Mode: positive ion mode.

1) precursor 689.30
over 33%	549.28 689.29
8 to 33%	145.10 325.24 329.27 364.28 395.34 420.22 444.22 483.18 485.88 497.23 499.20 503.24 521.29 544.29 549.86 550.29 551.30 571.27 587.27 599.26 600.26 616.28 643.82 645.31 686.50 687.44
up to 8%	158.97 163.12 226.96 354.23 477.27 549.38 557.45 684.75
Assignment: Ion C38H42N4NaO7+, likely [M+Na]+ of C38H42N4O7; structure open. This ion alone may not settle the call. It comes off at 9.9 min.

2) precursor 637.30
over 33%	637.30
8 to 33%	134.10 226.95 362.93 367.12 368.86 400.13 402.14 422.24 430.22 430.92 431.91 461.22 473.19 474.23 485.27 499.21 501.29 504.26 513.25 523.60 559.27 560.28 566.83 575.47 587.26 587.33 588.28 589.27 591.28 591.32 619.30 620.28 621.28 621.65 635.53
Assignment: Tentative composition C34H46NaO10+. A better scan would help confirm this. It comes off at 10.0 min.

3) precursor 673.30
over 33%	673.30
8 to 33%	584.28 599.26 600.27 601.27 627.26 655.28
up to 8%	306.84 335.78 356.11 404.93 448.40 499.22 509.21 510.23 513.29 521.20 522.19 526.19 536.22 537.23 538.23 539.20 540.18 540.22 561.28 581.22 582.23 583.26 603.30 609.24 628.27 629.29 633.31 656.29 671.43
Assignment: Ion C38H42N4NaO6+, likely [M+Na]+ of C38H42N4O6; structure open. A better scan would help confirm this. It comes off at 10.0 min.

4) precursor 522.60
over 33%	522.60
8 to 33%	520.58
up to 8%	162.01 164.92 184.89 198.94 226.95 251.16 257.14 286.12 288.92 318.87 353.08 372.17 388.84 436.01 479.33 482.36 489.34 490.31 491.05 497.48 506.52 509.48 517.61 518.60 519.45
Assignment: Tentative composition C36H76N+. It comes off at 10.1 min.

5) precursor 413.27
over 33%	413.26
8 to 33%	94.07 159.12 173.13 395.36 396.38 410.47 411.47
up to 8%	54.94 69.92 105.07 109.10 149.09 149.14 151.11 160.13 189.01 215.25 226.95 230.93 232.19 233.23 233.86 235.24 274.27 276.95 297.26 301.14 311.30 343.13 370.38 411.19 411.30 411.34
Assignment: Tentative composition C24H38NaO4+. A better scan would help confirm this. It comes off at 10.1 min.

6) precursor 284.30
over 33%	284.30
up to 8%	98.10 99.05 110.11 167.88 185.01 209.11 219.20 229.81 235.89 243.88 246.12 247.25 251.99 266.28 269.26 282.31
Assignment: Tentative composition C18H38NO+. A better scan would help confirm this. It comes off at 10.2 min.

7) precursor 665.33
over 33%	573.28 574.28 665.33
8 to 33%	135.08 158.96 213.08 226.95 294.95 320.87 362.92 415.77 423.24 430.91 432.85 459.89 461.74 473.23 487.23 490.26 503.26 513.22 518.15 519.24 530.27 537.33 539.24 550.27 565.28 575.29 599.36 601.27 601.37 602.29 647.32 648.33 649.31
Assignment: Ion C39H45N4O6+, likely [M+H]+ of C39H44N4O6; structure open. Likely class: Tetrapyrroles and derivatives. A better scan would help confirm this. It comes off at 10.3 min.

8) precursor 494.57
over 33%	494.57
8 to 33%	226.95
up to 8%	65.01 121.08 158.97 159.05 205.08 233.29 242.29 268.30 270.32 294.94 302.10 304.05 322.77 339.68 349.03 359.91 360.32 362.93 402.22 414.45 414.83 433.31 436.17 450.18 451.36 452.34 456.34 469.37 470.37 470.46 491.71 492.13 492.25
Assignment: Tentative composition C34H72N+. A better scan would help confirm this. It comes off at 10.5 min.

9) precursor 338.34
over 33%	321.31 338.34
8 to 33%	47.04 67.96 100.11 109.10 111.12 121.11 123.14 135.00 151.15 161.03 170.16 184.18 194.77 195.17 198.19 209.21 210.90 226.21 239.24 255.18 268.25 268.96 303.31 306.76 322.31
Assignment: Tentative composition C22H44NO+. A better scan would help confirm this. It comes off at 10.5 min.

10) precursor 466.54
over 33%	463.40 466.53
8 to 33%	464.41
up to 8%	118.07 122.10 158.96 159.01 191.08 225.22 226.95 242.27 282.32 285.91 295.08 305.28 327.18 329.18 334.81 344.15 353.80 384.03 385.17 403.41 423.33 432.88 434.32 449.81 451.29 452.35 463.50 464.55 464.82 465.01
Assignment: Tentative composition C32H68N+. A better scan would help confirm this. It comes off at 10.6 min.

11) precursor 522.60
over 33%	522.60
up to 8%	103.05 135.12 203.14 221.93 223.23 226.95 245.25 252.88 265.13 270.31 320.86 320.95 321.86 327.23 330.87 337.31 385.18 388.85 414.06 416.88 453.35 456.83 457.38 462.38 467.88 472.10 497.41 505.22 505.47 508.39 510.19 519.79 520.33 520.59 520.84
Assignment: Tentative composition C36H76N+. A better scan would help confirm this. It comes off at 10.6 min.

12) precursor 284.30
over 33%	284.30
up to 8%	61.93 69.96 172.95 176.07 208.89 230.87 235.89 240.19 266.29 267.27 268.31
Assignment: Tentative composition C18H38NO+. A better scan would help confirm this. It comes off at 10.6 min.

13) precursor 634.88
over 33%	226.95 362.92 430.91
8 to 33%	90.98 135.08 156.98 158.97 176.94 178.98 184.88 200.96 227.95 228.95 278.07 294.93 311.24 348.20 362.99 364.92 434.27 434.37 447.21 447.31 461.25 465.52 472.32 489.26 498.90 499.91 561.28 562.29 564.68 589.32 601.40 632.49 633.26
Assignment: Likely inorganic or metal-containing ion. A better scan would help confirm this. It comes off at 10.8 min.

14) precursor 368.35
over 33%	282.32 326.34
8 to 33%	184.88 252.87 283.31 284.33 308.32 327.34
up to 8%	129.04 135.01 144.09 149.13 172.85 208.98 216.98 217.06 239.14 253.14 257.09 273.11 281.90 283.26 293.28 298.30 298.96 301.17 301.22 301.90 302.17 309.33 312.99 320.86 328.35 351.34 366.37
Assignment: Tentative composition C23H46NO2+. A better scan would help confirm this. It comes off at 11.2 min.

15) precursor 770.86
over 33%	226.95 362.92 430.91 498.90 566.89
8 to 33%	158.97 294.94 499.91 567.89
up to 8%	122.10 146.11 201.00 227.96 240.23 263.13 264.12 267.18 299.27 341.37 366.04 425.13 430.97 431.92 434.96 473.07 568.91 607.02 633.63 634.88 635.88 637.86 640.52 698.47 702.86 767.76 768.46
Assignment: Probably not a sample metabolite as such: salt cluster ion, C11H7O18F6Na10+. It comes off at 11.6 min.

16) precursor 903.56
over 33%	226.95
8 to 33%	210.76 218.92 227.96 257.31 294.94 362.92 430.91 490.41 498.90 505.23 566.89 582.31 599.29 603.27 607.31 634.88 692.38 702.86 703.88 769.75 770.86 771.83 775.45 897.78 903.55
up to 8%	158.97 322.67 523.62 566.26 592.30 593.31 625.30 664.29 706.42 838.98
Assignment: Tentative composition C55H75N4O7+. A better scan would help confirm this. It comes off at 11.6 min.

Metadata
Species: Cyanobacteria
MS platform: maXis
Preparation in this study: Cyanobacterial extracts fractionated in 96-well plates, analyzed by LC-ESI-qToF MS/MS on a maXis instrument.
Method: LC-ESI-qToF MS/MS, maXis
Study: Cyanobacteria
Accession: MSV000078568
